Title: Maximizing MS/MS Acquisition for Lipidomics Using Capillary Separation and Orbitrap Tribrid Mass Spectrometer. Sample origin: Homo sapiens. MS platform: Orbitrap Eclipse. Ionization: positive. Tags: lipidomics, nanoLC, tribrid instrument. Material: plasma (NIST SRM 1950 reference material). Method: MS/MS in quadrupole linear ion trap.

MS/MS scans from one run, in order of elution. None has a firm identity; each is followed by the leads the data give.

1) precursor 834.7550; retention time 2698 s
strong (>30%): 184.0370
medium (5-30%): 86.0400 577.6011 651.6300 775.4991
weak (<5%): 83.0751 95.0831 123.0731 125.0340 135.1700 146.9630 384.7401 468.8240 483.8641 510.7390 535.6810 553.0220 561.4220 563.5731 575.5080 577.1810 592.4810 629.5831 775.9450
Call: Tentative composition C52H100NO6+.
Peaks: 184.0370 C8H8O5+• | 563.5731 C38H75O2+

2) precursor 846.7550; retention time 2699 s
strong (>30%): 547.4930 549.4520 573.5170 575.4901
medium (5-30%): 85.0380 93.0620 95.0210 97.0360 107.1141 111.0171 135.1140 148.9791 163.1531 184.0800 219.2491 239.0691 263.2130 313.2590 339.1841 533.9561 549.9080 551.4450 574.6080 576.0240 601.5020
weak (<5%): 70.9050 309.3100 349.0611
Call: Tentative composition C53H100NO6+.

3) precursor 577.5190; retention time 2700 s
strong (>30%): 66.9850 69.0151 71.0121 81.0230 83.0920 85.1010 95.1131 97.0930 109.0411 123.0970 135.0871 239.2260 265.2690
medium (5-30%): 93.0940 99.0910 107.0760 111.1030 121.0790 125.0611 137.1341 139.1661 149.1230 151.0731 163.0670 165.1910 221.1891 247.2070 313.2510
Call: The ion is C37H69O4+. A better scan would help confirm this.

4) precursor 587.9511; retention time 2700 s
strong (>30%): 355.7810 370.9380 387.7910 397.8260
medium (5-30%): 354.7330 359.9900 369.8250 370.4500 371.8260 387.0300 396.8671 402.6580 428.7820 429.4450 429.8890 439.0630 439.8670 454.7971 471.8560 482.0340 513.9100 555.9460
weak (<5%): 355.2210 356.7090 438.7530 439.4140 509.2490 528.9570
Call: Reads as inorganic or metal-containing ion. (p = 0.65)

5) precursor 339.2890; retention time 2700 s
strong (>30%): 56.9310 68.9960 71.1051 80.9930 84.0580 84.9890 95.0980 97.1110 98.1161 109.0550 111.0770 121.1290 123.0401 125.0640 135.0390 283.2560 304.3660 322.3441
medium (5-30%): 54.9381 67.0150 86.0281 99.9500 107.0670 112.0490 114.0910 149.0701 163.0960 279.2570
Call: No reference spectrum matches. Formula: undetermined.

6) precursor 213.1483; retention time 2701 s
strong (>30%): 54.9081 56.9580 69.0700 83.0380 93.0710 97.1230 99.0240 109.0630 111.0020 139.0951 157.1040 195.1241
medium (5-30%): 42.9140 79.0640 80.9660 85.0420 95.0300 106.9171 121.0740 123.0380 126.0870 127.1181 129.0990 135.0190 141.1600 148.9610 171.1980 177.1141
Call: Tentative composition C12H21O3+. Much of the strong signal is not assigned to this ion.

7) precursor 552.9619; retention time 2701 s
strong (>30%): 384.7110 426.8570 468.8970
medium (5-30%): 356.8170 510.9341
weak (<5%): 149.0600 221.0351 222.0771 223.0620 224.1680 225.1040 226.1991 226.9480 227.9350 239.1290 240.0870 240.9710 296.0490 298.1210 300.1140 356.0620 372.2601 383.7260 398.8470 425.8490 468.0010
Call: Reads as inorganic or metal-containing ion. (p = 0.65)

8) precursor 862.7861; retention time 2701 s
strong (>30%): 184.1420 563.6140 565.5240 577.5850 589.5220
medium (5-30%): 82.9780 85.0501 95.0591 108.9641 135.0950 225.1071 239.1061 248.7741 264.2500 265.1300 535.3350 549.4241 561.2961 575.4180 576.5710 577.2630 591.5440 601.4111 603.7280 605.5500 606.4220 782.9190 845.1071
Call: The ion is C54H104NO6+.

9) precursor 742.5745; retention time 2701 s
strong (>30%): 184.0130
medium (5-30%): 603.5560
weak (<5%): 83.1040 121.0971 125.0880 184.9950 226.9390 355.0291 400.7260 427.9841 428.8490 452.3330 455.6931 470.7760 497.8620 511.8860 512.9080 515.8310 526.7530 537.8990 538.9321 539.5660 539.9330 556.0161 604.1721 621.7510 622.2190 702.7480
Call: A weak lead: PC O-34:3, C42H80NO7P, [M+H]+. (p = 0.57)

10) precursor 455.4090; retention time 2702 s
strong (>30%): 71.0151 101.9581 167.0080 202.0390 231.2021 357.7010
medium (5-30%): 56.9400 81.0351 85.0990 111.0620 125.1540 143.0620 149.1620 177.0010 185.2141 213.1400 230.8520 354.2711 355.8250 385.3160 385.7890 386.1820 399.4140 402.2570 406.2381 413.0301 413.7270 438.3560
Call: Tentative composition C28H55O4+. A better scan would help confirm this. Much of the strong signal is not assigned to this ion.

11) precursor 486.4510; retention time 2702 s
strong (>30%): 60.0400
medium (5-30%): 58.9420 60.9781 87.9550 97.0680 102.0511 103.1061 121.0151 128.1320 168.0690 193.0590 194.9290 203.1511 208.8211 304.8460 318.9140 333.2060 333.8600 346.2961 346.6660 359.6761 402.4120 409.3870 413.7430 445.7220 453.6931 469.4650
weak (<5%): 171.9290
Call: Tentative composition C29H60NO4+. A better scan would help confirm this. Much of the strong signal is not assigned to this ion.

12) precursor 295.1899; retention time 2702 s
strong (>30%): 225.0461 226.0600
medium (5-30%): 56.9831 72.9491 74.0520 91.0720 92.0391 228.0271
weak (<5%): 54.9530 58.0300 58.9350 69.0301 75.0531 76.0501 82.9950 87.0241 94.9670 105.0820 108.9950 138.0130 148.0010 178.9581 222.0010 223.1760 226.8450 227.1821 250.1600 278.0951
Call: Reads as siloxane background ion. A better scan would help confirm this. (p = 0.93)

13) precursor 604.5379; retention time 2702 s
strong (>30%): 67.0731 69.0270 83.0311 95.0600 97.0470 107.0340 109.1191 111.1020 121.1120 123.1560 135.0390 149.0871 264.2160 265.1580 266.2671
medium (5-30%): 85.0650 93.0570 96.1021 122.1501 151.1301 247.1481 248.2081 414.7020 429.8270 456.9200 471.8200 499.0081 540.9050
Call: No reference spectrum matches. Formula: undetermined.

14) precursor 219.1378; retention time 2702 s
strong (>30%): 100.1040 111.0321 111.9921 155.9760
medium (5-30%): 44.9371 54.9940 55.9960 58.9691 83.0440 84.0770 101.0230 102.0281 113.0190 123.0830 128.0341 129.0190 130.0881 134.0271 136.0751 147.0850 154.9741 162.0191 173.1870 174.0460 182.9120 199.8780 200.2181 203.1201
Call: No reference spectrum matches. Formula: undetermined.

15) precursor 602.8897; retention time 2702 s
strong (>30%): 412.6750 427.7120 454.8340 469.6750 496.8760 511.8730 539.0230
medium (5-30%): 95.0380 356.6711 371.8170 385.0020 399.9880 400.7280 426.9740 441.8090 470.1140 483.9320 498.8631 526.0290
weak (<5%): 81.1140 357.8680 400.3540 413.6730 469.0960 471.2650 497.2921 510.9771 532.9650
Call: Reads as inorganic or metal-containing ion. (p = 0.65)

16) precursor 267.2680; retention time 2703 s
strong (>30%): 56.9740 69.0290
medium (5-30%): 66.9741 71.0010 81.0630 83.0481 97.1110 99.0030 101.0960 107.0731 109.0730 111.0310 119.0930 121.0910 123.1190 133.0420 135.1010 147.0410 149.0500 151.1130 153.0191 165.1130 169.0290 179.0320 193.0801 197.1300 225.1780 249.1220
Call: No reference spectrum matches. Formula: undetermined.

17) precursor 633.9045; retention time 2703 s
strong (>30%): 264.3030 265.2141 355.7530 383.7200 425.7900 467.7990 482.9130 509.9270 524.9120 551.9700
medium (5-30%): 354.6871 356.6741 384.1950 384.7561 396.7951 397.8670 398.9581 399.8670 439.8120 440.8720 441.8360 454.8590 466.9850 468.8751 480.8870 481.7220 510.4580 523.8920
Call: Reads as inorganic or metal-containing ion. (p = 0.65)

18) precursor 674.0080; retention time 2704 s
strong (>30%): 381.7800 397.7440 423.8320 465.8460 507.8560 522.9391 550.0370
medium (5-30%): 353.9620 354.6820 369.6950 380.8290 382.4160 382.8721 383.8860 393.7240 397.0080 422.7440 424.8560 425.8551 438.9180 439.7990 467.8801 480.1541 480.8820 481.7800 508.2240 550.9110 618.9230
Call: Reads as inorganic or metal-containing ion. (p = 0.65)

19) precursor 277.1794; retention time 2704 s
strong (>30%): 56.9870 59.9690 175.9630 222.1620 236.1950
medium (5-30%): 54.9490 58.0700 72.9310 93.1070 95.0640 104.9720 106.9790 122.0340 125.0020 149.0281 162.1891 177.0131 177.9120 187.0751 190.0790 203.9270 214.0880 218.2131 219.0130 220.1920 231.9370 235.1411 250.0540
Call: Tentative composition C17H25O3+. Another ion of the same compound would help confirm this. Much of the strong signal is not assigned to this ion.
